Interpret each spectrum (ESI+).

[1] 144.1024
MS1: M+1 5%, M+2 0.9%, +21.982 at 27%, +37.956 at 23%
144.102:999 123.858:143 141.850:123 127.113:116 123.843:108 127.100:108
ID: Tentative composition C7H14NO2+. Eluted at 3 s. CE 15.

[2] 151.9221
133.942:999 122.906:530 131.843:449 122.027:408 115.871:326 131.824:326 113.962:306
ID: Reads as inorganic or metal-containing ion. This scan alone may not settle the call. Eluted at 7 s. CE 15.

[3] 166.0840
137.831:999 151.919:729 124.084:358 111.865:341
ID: Tentative composition C7H13NNaO2+. This ion alone may not settle the call. Some main peaks are unassigned, so the spectrum may be mixed. The spectrum may be mixed. Eluted at 7 s. CE 15.

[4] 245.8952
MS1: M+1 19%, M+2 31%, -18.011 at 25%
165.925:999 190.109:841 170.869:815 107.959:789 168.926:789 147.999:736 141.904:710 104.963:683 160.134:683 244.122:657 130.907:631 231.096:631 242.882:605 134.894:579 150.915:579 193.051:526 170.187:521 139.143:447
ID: Reads as inorganic or metal-containing ion. This scan alone may not settle the call. Eluted at 15 s. CE 15.

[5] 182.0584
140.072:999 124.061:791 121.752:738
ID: Tentative composition C7H13KNO2+. This ion alone may not settle the call. Some main peaks are unassigned, so the spectrum may be mixed. The spectrum may be mixed. Eluted at 16 s. CE 15.

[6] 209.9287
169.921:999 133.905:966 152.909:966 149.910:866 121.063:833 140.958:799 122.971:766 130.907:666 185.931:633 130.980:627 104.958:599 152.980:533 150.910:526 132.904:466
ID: Reads as inorganic or metal-containing ion. This scan alone may not settle the call. The spectrum may be mixed. Eluted at 16 s. CE 15.

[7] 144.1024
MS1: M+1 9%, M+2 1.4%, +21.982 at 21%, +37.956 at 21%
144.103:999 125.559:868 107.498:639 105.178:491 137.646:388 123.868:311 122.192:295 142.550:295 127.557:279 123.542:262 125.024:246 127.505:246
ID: Tentative composition C7H14NO2+. This scan alone may not settle the call. Some main peaks are unassigned, so the spectrum may be mixed. Eluted at 19 s. CE 15.

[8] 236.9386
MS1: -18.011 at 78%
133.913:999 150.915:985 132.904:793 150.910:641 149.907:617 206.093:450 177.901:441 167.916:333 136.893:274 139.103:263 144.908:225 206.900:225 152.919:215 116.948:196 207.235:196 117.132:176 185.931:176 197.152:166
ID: Reads as inorganic or metal-containing ion. This scan alone may not settle the call. Eluted at 24 s. CE 15.

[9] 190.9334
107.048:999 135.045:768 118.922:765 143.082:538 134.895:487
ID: Reads as inorganic or metal-containing ion. This scan alone may not settle the call. Eluted at 28 s. CE 15.

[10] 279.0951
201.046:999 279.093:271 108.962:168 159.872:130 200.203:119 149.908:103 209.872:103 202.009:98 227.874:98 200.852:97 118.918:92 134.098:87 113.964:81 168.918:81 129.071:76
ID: Tentatively Triphenylphosphine oxide, O=P(c1ccccc1)(c1ccccc1)c1ccccc1 (C18H15OP, [M+H]+). This scan alone may not settle the call. Eluted at 30 s. CE 15.
Structure candidates for C18H15OP [M+H]+, most likely first: Triphenylphosphine oxide, O=P(c1ccccc1)(c1ccccc1)c1ccccc1: 0.57; not listed: 0.43
Fragment ions: 201.046 C12H10OP+ (loss of C6H6); 279.093 C18H16OP+ (precursor)

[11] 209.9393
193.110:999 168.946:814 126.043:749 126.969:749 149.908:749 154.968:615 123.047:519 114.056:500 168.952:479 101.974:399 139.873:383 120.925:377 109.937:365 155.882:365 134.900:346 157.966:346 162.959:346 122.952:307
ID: Reads as inorganic or metal-containing ion. This scan alone may not settle the call. The spectrum may be mixed. Eluted at 33 s. CE 15.

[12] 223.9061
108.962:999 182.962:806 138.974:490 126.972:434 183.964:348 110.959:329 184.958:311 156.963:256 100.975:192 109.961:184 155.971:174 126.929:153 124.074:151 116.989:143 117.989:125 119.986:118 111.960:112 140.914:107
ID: Reads as inorganic or metal-containing ion. The spectrum may be mixed. Eluted at 33 s. CE 15.

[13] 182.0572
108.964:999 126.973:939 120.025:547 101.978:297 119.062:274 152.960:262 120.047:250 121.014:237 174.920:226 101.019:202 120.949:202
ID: Composition C7H13KNO2+; not identified further. This ion alone may not settle the call. Some main peaks are unassigned, so the spectrum may be mixed. The spectrum may be mixed. Eluted at 34 s. CE 15.

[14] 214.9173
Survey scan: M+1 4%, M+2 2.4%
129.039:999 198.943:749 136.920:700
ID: Reads as inorganic or metal-containing ion. This scan alone may not settle the call. Eluted at 36 s. CE 15.

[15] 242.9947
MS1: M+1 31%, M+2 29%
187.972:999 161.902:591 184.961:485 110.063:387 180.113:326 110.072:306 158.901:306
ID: Reads as inorganic or metal-containing ion. This scan alone may not settle the call. Eluted at 37 s. CE 15.

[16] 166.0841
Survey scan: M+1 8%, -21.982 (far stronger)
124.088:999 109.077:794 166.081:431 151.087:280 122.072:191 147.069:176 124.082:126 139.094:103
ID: Tentative composition C7H13NNaO2+. This scan alone may not settle the call. Some main peaks are unassigned, so the spectrum may be mixed. Eluted at 45 s. CE 15.

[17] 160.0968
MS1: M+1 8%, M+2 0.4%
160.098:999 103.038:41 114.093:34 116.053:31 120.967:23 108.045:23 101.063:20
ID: Tentative composition C7H14NO3+. Eluted at 45 s. CE 15.

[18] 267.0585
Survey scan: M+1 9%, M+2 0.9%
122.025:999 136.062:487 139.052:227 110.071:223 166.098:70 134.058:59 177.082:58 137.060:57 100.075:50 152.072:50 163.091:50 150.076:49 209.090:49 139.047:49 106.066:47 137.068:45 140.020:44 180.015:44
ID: Candidate ion formulas, none certain: C9H12N2NaO6+ (score 0.20, explains 81%). Eluted at 48 s. CE 15.

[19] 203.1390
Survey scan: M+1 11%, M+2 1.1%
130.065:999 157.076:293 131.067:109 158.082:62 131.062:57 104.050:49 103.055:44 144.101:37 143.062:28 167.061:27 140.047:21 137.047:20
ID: Tentative composition C9H19N2O3+. This scan alone may not settle the call. Some main peaks are unassigned, so the spectrum may be mixed. Eluted at 49 s. CE 15.

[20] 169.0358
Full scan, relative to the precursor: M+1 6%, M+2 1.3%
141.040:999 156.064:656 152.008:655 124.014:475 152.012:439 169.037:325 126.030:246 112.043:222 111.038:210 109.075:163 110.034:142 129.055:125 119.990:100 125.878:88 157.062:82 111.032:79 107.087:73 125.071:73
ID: Tentatively Uric acid, O=c1[nH]c(=O)c2[nH]c(O)nc2[nH]1 (C5H4N4O3, [M+H]+). Likely class: Imidazopyrimidines. Eluted at 50 s. CE 15.
Structure candidates for C5H4N4O3 [M+H]+, most likely first: Uric acid, O=c1[nH]c(=O)c2[nH]c(O)nc2[nH]1: 0.61; 7-hydroxy-3H-purine-2,6-dione, O=c1[nH]c(=O)c2c(ncn2O)[nH]1: 0.05; not listed: 0.34
Fragment ions: 110.034 C4H4N3O+ (loss of CHNO2); 124.014 C4H2N3O2+ (loss of CH3NO); 126.030 C4H4N3O2+ (loss of HNCO); 141.040 C4H5N4O2+ (loss of CO); 169.037 C5H5N4O3+ (precursor)

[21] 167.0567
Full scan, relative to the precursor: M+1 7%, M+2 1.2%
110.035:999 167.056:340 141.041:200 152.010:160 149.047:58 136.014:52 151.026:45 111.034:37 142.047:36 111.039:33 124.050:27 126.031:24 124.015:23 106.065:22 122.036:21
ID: Tentatively 1-Methylxanthine, Cn1c(=O)[nH]c2nc[nH]c2c1=O (C6H6N4O2, [M+H]+). Eluted at 52 s. CE 15.
Structure candidates for C6H6N4O2 [M+H]+, most likely first: 1-Methylxanthine, Cn1c(=O)[nH]c2nc[nH]c2c1=O: 0.64; 3-imino-5-methylpyrrolo[3,4-c]pyrazole-4,6-diol, Cn1c(O)c2c(c1O)C(=N)N=N2: 0.05; not listed: 0.31
Fragment ions: 110.035 C4H4N3O+ (loss of C2H3NO); 141.041 C4H5N4O2+ (loss of C2H2); 151.026 C5H3N4O2+ (loss of CH4); 167.056 C6H7N4O2+ (precursor)

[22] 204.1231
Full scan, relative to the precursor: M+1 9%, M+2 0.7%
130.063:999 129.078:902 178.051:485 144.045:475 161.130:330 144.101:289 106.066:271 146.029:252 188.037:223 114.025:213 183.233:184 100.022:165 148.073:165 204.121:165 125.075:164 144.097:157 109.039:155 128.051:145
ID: Tentative composition C9H18NO4+. This scan alone may not settle the call. Some main peaks are unassigned, so the spectrum may be mixed. Eluted at 52 s. CE 15.

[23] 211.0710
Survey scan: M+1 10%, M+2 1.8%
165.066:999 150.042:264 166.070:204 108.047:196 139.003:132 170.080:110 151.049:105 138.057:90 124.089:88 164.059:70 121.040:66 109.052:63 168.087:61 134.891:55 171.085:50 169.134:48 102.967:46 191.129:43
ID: Likely formula C9H10N2O4 ([M+H]+, ion C9H11N2O4+). This scan alone may not settle the call. Eluted at 54 s. CE 15.
Structure candidates for C9H10N2O4 [M+H]+, most likely first: 2-[(1-methyl-6-oxopyridine-3-carbonyl)amino]acetic acid, Cn1cc(C(=O)NCC(=O)O)ccc1=O: 0.19; not listed: 0.81
Fragment ions: 121.040 C6H5N2O+ (loss of C3H6O3); 165.066 C8H9N2O2+ (loss of CH2O2)

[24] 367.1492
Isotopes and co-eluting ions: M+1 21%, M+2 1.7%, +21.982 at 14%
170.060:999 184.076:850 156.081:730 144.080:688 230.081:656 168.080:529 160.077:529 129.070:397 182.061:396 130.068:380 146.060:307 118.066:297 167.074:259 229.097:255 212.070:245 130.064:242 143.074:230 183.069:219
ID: Possibly a dimer of the ion at 184.076. By mass alone: 156.081 C11H10N+, 129.070 C10H9+, 118.066 C8H8N+. Candidate ion formulas, none certain: C17H23N2O7+ (score 0.45, explains 95%). Eluted at 56 s. CE 15.

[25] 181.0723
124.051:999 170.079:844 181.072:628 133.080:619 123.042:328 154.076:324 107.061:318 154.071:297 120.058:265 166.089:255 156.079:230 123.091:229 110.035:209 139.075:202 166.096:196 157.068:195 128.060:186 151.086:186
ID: Tentative composition C7H9N4O2+. This scan alone may not settle the call. Some main peaks are unassigned, so the spectrum may be mixed. Eluted at 56 s. CE 15.

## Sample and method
MS platform: Waters SYNAPT G2-S
